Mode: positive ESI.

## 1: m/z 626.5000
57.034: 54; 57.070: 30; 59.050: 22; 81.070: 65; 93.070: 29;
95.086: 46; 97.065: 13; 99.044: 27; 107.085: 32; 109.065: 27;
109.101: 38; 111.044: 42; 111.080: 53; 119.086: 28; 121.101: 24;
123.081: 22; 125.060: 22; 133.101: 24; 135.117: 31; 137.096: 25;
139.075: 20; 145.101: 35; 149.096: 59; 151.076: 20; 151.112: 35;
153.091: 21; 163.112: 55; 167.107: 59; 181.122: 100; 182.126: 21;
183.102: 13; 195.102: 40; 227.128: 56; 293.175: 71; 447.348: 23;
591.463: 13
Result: Ion formula probably C36H68NO7+. (p = 0.67). Observed at 394 s.
Fragment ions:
57.034: C3H5O+
57.070: C4H9+
59.050: C3H7O+
81.070: C6H9+
93.070: C7H9+
95.086: C7H11+
97.065: C6H9O+
99.044: C5H7O2+
107.085: C8H11+
109.065: C7H9O+
109.101: C8H13+
111.044: C6H7O2+
111.080: C7H11O+
119.086: C9H11+
125.060: C7H9O2+
135.117: C10H15+
137.096: C9H13O+
139.075: C8H11O2+
145.101: C11H13+
149.096: C10H13O+
151.076: C9H11O2+
151.112: C10H15O+
153.091: C9H13O2+
163.112: C11H15O+
167.107: C10H15O2+
181.122: C11H17O2+
183.102: C10H15O3+
195.102: C11H15O3+
227.128: C12H19O4+
293.175: C17H25O4+
591.463: C36H63O6+ (H2O + NH3 lost)

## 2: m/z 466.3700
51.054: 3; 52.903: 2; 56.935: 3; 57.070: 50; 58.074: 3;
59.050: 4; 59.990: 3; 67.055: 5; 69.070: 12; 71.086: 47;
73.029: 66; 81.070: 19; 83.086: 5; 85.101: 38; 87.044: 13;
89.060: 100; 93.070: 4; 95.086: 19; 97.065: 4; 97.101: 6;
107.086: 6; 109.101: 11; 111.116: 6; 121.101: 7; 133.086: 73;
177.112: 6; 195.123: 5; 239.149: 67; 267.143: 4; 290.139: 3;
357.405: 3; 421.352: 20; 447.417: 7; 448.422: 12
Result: Fragments with one fitting formula: 111.116 C8H15+, 109.101 C8H13+, 107.086 C8H11+, 97.101 C7H13+, 95.086 C7H11+, 89.060 C4H9O2+, 87.044 C4H7O2+, 85.101 C6H13+, 81.070 C6H9+, 73.029 C3H5O2+, 71.086 C5H11+, 69.070 C5H9+, 67.055 C5H7+, 57.070 C4H9+. Commonly read as 89.060 (polyethylene glycol unit), though other structures fit. No formula scored well. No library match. Observed at 394 s.

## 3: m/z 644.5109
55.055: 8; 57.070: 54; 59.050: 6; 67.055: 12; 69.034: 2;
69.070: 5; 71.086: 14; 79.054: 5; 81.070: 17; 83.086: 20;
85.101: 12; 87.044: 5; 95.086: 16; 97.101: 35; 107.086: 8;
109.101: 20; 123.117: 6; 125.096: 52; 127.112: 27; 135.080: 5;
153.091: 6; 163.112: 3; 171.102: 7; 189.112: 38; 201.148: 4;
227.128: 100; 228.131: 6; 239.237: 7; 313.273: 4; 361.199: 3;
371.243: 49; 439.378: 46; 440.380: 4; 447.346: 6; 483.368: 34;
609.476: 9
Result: Ion C36H70NO8+, likely [M+NH4]+ of C36H66O8; structure open. Likely class: Glycerolipids. (p = 1.00). Observed at 395 s.
Fragment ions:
55.055: C4H7+
57.070: C4H9+
59.050: C3H7O+
67.055: C5H7+
69.070: C5H9+
71.086: C5H11+
79.054: C6H7+
81.070: C6H9+
83.086: C6H11+
85.101: C6H13+
87.044: C4H7O2+
95.086: C7H11+
97.101: C7H13+
107.086: C8H11+
109.101: C8H13+
123.117: C9H15+
127.112: C8H15O+
153.091: C9H13O2+
171.102: C9H15O3+
189.112: C9H17O4+
227.128: C12H19O4+
239.237: C16H31O+
313.273: C19H37O3+
371.243: C20H35O6+
439.378: C27H51O4+
483.368: C28H51O6+ (C8H19NO2 lost)
609.476: C36H65O7+ (H2O + NH3 lost)

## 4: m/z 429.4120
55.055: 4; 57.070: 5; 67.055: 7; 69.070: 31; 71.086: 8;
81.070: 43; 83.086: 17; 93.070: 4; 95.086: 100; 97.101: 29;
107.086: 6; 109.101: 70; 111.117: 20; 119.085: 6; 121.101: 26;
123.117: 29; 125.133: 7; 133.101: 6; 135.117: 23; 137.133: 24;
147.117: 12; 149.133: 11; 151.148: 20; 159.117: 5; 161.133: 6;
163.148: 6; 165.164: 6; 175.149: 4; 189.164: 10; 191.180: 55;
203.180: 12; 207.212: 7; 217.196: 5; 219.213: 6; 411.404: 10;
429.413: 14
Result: Ion formula probably C30H53O+. A better scan would help confirm this. (p = 0.82). Observed at 396 s.
Fragment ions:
57.070: C4H9+
67.055: C5H7+
69.070: C5H9+
71.086: C5H11+
81.070: C6H9+
83.086: C6H11+
93.070: C7H9+
95.086: C7H11+
97.101: C7H13+
107.086: C8H11+
109.101: C8H13+
111.117: C8H15+
119.085: C9H11+
123.117: C9H15+
125.133: C9H17+
135.117: C10H15+
137.133: C10H17+
147.117: C11H15+
149.133: C11H17+
151.148: C11H19+
159.117: C12H15+
161.133: C12H17+
163.148: C12H19+
165.164: C12H21+
175.149: C13H19+
189.164: C14H21+
191.180: C14H23+
203.180: C15H23+
217.196: C16H25+
429.413: precursor
Candidates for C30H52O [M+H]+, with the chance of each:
Diplopterol, CC(C)(O)C1CCC2(C)C1CCC1(C)C2CCC2C3(C)CCCC(C)(C)C3CCC21C (8%)
Ambrein, C=C1CCCC(C)(C)C1CCC(C)=CCCC1C(C)(O)CCC2C(C)(C)CCCC21C (4%)
moretan-29-ol, CC(CO)C1CCC2(C)C1CCC1(C)C2CCC2C3(C)CCCC(C)(C)C3CCC21C (4%)
something else (84%)

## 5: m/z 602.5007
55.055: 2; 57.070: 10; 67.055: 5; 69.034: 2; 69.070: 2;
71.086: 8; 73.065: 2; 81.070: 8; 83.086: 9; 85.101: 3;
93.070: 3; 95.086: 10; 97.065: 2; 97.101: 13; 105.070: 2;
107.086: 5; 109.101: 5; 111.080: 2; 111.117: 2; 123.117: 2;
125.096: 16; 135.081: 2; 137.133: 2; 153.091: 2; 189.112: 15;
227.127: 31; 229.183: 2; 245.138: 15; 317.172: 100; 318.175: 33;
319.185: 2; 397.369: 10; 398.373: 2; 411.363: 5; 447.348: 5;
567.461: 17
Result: Ion formula C34H68NO7+; adduct and structure open. A better scan would help confirm this. Observed at 396 s.

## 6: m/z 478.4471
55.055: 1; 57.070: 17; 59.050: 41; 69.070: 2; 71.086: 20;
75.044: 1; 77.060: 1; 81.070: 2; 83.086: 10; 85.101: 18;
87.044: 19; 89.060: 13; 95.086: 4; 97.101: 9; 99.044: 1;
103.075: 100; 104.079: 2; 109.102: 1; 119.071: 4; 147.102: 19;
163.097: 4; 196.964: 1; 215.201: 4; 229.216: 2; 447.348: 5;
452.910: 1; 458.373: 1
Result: Fragments with one fitting formula: 97.101 C7H13+, 89.060 C4H9O2+, 87.044 C4H7O2+, 85.101 C6H13+, 83.086 C6H11+, 71.086 C5H11+, 59.050 C3H7O+, 57.070 C4H9+. No formula scored well. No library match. Observed at 397 s.

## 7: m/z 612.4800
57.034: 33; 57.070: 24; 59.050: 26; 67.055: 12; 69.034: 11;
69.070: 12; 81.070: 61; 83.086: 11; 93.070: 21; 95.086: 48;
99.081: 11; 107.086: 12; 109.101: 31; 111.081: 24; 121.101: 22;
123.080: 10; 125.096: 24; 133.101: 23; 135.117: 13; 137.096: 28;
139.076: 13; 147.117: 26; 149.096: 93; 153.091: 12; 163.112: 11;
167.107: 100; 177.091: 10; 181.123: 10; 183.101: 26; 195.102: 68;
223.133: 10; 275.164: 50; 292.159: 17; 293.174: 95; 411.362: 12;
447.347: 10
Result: Fragments with one fitting formula: 147.117 C11H15+, 135.117 C10H15+, 109.101 C8H13+, 107.086 C8H11+, 99.081 C6H11O+, 95.086 C7H11+, 93.070 C7H9+, 83.086 C6H11+, 81.070 C6H9+, 69.070 C5H9+, 69.034 C4H5O+, 67.055 C5H7+, 59.050 C3H7O+, 57.070 C4H9+, 57.034 C3H5O+. Ranked ion formulas (unconfirmed): C35H66NO7+ (score 0.09, explains 97%). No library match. Observed at 397 s.

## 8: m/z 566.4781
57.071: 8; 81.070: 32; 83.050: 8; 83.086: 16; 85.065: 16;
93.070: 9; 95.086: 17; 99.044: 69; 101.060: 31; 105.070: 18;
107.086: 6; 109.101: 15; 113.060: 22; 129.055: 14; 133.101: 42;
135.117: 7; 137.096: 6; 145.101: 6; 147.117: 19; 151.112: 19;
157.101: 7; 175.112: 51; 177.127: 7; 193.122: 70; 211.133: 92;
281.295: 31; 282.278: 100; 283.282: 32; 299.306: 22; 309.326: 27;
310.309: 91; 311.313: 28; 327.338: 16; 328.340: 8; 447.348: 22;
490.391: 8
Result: Ion formula probably C34H64NO5+. The call may need more than this one scan. (p = 0.51). Observed at 398 s.
Fragment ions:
57.071: C4H9+
81.070: C6H9+
83.050: C5H7O+
83.086: C6H11+
85.065: C5H9O+
93.070: C7H9+
95.086: C7H11+
99.044: C5H7O2+
101.060: C5H9O2+
105.070: C8H9+
107.086: C8H11+
109.101: C8H13+
113.060: C6H9O2+
129.055: C6H9O3+
135.117: C10H15+
137.096: C9H13O+
145.101: C11H13+
147.117: C11H15+
151.112: C10H15O+
157.101: C12H13+
175.112: C12H15O+
177.127: C12H17O+
193.122: C12H17O2+
211.133: C12H19O3+
282.278: C18H36NO+
310.309: C20H40NO+

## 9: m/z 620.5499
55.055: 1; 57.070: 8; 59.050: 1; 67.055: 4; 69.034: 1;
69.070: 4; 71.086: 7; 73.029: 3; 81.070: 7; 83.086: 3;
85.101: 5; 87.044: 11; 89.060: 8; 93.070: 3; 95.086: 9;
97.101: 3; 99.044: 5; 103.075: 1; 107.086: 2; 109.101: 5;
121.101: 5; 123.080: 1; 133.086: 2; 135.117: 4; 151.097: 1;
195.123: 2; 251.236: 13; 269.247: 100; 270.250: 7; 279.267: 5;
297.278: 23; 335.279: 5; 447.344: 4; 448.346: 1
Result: Fragments with one fitting formula: 95.086 C7H11+, 89.060 C4H9O2+, 87.044 C4H7O2+, 85.101 C6H13+, 81.070 C6H9+, 71.086 C5H11+, 57.070 C4H9+. No formula scored well. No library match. Observed at 400 s.

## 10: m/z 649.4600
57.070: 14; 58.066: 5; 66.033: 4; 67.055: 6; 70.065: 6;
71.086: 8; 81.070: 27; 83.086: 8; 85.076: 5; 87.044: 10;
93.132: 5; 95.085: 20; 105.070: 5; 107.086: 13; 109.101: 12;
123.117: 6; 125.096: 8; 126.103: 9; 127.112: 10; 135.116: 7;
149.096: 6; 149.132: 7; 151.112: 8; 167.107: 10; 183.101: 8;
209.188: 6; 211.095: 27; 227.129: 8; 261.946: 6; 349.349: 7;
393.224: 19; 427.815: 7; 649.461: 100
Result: Fragments with one fitting formula: 151.112 C10H15O+, 123.117 C9H15+, 109.101 C8H13+, 107.086 C8H11+, 105.070 C8H9+, 95.085 C7H11+, 87.044 C4H7O2+, 85.076 C4H9N2+, 83.086 C6H11+, 81.070 C6H9+, 71.086 C5H11+, 70.065 C4H8N+, 67.055 C5H7+, 66.033 C4H4N+, 58.066 C3H8N+, 57.070 C4H9+. Commonly read as 70.065 (proline immonium), though other structures fit. No formula scored well. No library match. Observed at 401 s.

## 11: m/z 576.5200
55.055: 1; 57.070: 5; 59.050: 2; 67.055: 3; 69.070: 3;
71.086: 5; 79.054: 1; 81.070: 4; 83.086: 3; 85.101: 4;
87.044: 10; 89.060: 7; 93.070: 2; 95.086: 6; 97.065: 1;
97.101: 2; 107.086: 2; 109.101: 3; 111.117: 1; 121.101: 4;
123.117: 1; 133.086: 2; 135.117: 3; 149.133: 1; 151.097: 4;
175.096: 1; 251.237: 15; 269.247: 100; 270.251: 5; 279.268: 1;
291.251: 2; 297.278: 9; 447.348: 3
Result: Ranked ion formulas (unconfirmed): C33H70NO6+ (score 0.68, explains 93%). If right, neutral C33H66O6, [M+NH4]+. Assuming C33H70NO6+: assigned ions: 297.278 C19H37O2+, 269.247 C17H33O2+, 251.237 C17H31O+, 95.086 C7H11+, 87.044 C4H7O2+, 85.101 C6H13+, 71.086 C5H11+, 57.070 C4H9+. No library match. Observed at 401 s.

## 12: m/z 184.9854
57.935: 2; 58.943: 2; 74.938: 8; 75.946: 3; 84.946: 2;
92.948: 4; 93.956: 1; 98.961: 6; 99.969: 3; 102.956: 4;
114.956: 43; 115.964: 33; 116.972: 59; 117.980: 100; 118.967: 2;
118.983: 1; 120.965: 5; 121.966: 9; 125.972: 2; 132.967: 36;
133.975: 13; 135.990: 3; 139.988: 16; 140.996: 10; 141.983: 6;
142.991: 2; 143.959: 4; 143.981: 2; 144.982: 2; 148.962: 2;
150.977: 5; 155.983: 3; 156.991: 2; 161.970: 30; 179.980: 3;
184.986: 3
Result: Reads as inorganic or metal-containing ion. (p = 0.80). Observed at 402 s.

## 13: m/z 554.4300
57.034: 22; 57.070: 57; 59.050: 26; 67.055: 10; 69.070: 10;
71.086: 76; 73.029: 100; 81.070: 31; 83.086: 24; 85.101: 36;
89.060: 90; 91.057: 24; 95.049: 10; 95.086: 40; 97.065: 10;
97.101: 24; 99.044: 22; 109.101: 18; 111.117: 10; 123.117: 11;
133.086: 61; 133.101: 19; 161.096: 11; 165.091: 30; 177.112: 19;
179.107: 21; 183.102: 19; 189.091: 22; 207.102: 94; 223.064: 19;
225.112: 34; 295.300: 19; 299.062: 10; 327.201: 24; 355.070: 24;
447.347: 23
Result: Ion formula probably C28H60NO9+. A better scan would help confirm this. (p = 0.61). Observed at 402 s.
Fragment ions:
57.034: C3H5O+
57.070: C4H9+
59.050: C3H7O+
67.055: C5H7+
69.070: C5H9+
71.086: C5H11+
73.029: C3H5O2+
81.070: C6H9+
83.086: C6H11+
85.101: C6H13+
89.060: C4H9O2+
95.049: C6H7O+
95.086: C7H11+
97.065: C6H9O+
97.101: C7H13+
99.044: C5H7O2+
109.101: C8H13+
111.117: C8H15+
123.117: C9H15+
161.096: C11H13O+
165.091: C10H13O2+
177.112: C8H17O4+
179.107: C11H15O2+
183.102: C10H15O3+
189.091: C12H13O2+
207.102: C12H15O3+
225.112: C12H17O4+
295.300: C20H39O+
327.201: C14H31O8+
Candidates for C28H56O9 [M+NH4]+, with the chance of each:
CCCCCCCCCCCCCC(=O)OCCOCCOCCOCCOCCOCCOCCO (14%)
something else (86%)

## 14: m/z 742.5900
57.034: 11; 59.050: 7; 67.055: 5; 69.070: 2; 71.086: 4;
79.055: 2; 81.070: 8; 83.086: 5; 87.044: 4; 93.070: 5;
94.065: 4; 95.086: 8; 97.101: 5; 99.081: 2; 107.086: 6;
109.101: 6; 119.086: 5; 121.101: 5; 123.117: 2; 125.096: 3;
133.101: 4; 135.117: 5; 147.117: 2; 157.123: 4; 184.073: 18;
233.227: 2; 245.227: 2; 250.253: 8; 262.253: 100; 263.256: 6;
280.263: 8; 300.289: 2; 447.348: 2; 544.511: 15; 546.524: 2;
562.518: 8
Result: Fragments with one fitting formula: 135.117 C10H15+, 109.101 C8H13+, 107.086 C8H11+, 95.086 C7H11+, 93.070 C7H9+, 81.070 C6H9+, 59.050 C3H7O+, 57.034 C3H5O+. Ranked ion formulas (unconfirmed): C46H81NO4P+ (score 0.10, explains 96%). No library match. Observed at 403 s.

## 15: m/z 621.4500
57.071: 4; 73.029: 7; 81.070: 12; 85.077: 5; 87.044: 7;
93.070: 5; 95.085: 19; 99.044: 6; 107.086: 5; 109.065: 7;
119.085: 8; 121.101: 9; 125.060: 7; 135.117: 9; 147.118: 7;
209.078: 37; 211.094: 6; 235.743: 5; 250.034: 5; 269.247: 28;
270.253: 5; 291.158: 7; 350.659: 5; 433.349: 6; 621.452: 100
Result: Ion formula probably C38H62NaO5+. This ion alone may not settle the call. (p = 0.79). Observed at 403 s.
Fragment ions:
57.071: C4H9+
73.029: C3H5O2+
81.070: C6H9+
87.044: C4H7O2+
93.070: C7H9+
95.085: C7H11+
99.044: C5H7O2+
107.086: C8H11+
109.065: C7H9O+
119.085: C9H11+
125.060: C7H9O2+
135.117: C10H15+
147.118: C11H15+
209.078: C9H14NaO4+
211.094: C9H16NaO4+
269.247: C17H33O2+
433.349: C31H45O+ (C7H17NaO4 lost)
621.452: precursor

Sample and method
Organism or sample type: Homo sapiens
Acquired on: Q Exactive
Method: C18 positive ESI, Q Exactive
Material: arm skin
Extract: ethanol-water (9:1)
Clinical group: healthy
Dataset: Amerindians UrbanizationGradient
